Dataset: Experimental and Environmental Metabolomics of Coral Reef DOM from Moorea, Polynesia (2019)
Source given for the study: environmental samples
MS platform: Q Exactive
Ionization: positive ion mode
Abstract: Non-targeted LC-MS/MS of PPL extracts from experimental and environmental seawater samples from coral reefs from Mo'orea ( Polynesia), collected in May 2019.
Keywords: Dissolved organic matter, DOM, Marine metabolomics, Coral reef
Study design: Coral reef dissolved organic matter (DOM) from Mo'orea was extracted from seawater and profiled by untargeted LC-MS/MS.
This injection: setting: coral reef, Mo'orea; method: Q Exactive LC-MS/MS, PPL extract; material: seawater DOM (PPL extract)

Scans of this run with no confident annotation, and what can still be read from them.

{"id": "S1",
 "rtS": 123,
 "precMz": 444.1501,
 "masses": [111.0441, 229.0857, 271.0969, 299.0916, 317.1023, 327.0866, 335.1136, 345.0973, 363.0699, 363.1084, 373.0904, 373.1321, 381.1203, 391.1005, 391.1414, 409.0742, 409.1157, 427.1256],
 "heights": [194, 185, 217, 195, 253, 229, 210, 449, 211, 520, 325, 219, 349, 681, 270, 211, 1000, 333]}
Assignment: C19H26NO11+; most likely C19H22O11 as [M+NH4]+. No structure assigned.

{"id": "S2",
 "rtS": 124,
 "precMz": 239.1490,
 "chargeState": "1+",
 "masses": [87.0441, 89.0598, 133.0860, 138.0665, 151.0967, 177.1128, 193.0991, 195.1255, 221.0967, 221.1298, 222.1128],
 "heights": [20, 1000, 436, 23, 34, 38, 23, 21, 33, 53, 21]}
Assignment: Fragment formulas: 133.0860 C6H13O3+, 89.0598 C4H9O2+. Likely pentaethylene glycol, OCCOCCOCCOCCOCCO (C10H22O6, [M+H]+). Likely class: Organooxygen compounds. Estimated probability 0.88.
Candidates for C10H22O6 [M+H]+, with the chance of each: pentaethylene glycol, OCCOCCOCCOCCOCCO 88%; not listed 12%

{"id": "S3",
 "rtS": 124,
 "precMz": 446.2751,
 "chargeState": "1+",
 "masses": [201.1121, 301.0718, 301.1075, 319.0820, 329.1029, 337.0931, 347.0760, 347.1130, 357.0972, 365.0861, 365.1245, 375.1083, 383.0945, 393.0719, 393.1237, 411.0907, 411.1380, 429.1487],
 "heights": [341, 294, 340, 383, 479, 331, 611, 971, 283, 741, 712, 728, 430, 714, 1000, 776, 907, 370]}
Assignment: Tentative composition C22H40NO8+. A better scan would help confirm this. Much of the strong signal is not assigned to this ion.
